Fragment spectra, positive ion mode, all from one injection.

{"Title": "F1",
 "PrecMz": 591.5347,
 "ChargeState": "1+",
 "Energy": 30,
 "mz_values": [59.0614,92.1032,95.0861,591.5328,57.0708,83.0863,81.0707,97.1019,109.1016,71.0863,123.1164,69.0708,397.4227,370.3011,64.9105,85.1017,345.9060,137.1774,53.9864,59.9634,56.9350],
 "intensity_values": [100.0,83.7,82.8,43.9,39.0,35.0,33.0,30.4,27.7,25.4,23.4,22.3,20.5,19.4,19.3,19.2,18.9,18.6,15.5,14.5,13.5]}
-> Fragments with one fitting formula: 109.1016 C8H13+, 97.1019 C7H13+, 95.0861 C7H11+, 85.1017 C6H13+, 83.0863 C6H11+, 81.0707 C6H9+, 71.0863 C5H11+, 69.0708 C5H9+, 59.0614 C2H7N2+, 57.0708 C4H9+. Eluted at 155 s.

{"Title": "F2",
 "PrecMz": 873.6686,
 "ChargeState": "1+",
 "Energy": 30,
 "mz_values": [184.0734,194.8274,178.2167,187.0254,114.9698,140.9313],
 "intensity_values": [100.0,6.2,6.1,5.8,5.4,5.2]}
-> C48H94N2O9P+; most likely C48H90NO9P as [M+NH4]+. No structure assigned. Eluted at 160 s.
Annotated peaks: m/z 184.0734 C9H12O4+•; m/z 187.0254 C7H7O6+

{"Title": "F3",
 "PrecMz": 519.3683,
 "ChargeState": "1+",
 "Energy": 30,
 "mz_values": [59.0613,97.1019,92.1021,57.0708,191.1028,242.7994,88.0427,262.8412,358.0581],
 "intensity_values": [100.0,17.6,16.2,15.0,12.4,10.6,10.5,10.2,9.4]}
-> Fragments with one fitting formula: 97.1019 C7H13+, 59.0613 C2H7N2+, 57.0708 C4H9+. Eluted at 150 s.

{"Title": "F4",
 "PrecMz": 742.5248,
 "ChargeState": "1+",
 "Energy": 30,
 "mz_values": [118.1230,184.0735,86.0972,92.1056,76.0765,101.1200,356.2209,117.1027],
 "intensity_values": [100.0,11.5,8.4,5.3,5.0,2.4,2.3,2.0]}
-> Fragments with one fitting formula: 118.1230 C6H16NO+, 86.0972 C5H12N+, 76.0765 C3H10NO+. Eluted at 153 s.

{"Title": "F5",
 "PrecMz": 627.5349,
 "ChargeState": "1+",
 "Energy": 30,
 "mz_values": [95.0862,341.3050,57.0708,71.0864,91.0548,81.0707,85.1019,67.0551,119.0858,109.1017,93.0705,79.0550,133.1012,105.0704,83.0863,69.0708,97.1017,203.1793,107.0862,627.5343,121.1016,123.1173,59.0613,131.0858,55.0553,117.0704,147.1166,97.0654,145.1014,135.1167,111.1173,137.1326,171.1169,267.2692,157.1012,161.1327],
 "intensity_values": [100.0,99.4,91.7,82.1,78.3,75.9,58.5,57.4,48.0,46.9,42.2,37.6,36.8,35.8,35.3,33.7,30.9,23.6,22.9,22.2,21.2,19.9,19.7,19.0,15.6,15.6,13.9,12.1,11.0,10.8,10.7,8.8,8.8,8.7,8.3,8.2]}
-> Ion formula probably C41H71O4+. Eluted at 152 s.
Annotated peaks: m/z 55.0553 C4H7+; m/z 57.0708 C4H9+; m/z 67.0551 C5H7+; m/z 69.0708 C5H9+; m/z 71.0864 C5H11+; m/z 79.0550 C6H7+; m/z 81.0707 C6H9+; m/z 83.0863 C6H11+; m/z 85.1019 C6H13+; m/z 91.0548 C7H7+; m/z 93.0705 C7H9+; m/z 95.0862 C7H11+; m/z 97.0654 C6H9O+; m/z 97.1017 C7H13+; m/z 105.0704 C8H9+; m/z 107.0862 C8H11+; m/z 109.1017 C8H13+; m/z 111.1173 C8H15+; m/z 117.0704 C9H9+; m/z 119.0858 C9H11+; m/z 121.1016 C9H13+; m/z 123.1173 C9H15+; m/z 131.0858 C10H11+; m/z 133.1012 C10H13+; m/z 135.1167 C10H15+; m/z 137.1326 C10H17+; m/z 145.1014 C11H13+; m/z 157.1012 C12H13+; m/z 161.1327 C12H17+; m/z 171.1169 C13H15+; m/z 267.2692 C18H35O+; m/z 627.5343 precursor

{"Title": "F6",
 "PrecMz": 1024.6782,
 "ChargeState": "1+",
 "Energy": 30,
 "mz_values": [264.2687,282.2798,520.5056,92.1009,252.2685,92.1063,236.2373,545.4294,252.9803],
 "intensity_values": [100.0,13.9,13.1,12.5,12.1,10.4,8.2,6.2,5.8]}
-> Composition C52H98NO18+; not identified further. A better scan would help confirm this. Eluted at 157 s.

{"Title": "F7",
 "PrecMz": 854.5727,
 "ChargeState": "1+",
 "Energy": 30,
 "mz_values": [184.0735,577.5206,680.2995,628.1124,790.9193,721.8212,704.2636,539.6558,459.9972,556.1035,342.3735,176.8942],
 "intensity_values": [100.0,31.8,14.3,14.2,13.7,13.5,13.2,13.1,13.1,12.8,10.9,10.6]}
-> A weak lead: PC 42:9;O, C50H82NO9P, [M+H-H2O]+. A better scan would help confirm this. Eluted at 156 s.
Annotated peaks: m/z 184.0735 C5H15NO4P+; m/z 342.3735 C22H48NO+; m/z 577.5206 C37H69O4+

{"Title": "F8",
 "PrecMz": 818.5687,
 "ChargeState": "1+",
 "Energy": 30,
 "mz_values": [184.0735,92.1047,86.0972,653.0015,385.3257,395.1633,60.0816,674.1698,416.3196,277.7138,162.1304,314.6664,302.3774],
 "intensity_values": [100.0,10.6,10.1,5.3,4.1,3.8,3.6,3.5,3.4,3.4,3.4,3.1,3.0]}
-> Ion formula probably C47H81NO8P+. Eluted at 161 s.
Annotated peaks: m/z 86.0972 C5H12N+; m/z 184.0735 C5H15NO4P+

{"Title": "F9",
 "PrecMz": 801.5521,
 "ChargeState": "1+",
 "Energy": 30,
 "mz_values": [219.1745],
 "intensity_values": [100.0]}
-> [M+NH4]+ of C48H69N3O6, probably Irganox 3114, CC(C)(C)c1cc(Cn2c(=O)n(Cc3cc(C(C)(C)C)c(O)c(C(C)(C)C)c3)c(=O)n(Cc3cc(C(C)(C)C)c(O)c(C(C)(C)C)c3)c2=O)cc(C(C)(C)C)c1O. Eluted at 156 s.
Structure candidates for C48H69N3O6 [M+NH4]+, most likely first: Irganox 3114, CC(C)(C)c1cc(Cn2c(=O)n(Cc3cc(C(C)(C)C)c(O)c(C(C)(C)C)c3)c(=O)n(Cc3cc(C(C)(C)C)c(O)c(C(C)(C)C)c3)c2=O)cc(C(C)(C)C)c1O: 0.81; something else: 0.19
Annotated peaks: m/z 219.1745 C13H21N3+•

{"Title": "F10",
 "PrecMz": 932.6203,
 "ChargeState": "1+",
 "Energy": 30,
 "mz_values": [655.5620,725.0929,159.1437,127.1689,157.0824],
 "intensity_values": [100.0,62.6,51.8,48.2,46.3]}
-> Ion formula probably C49H91NO13P+. A better scan would help confirm this. Much of the strong signal is not assigned to this ion. Eluted at 160 s.

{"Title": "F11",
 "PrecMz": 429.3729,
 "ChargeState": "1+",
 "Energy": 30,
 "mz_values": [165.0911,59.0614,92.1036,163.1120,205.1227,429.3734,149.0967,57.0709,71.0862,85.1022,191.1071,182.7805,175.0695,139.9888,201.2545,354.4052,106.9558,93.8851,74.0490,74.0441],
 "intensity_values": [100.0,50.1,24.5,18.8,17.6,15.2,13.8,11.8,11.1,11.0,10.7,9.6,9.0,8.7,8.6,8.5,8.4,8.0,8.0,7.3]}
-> Ion formula probably C29H49O2+. Eluted at 157 s.
Annotated peaks: m/z 57.0709 C4H9+; m/z 71.0862 C5H11+; m/z 85.1022 C6H13+; m/z 149.0967 C10H13O+; m/z 163.1120 C11H15O+; m/z 165.0911 C10H13O2+; m/z 191.1071 C12H15O2+; m/z 205.1227 C13H17O2+; m/z 429.3734 precursor

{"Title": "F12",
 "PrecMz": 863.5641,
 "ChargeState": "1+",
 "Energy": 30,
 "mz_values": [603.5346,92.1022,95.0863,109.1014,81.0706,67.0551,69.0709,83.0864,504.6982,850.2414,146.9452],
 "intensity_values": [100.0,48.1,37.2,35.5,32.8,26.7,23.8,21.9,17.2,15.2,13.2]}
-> Ion formula probably C45H84O13P+. Eluted at 153 s.

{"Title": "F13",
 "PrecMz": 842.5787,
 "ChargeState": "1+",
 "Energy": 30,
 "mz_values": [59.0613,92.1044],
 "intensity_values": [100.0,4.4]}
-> Ion formula probably C50H76N5O6+. This ion alone may not settle the call. Eluted at 156 s.
Annotated peaks: m/z 59.0613 C2H7N2+

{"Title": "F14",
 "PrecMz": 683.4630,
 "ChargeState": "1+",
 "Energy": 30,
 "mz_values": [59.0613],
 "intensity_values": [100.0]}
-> Composition C36H69NaO8P+; not identified further. This ion alone may not settle the call. Much of the strong signal is not assigned to this ion. Eluted at 157 s.

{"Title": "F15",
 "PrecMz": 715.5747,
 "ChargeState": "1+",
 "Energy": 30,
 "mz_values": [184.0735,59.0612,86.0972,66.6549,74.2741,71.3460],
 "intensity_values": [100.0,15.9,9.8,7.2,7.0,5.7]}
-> Composition C40H80N2O6P+; not identified further. Eluted at 159 s.
Annotated peaks: m/z 59.0612 C2H7N2+; m/z 86.0972 C5H12N+; m/z 184.0735 C5H15NO4P+

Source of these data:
Species: Homo sapiens
Acquired on: Thermo Q Exactive Orbitrap
Extract: methanol
Material: melanoma cells
Strain: A375
Method: positive ion mode, C18 reversed phase
Run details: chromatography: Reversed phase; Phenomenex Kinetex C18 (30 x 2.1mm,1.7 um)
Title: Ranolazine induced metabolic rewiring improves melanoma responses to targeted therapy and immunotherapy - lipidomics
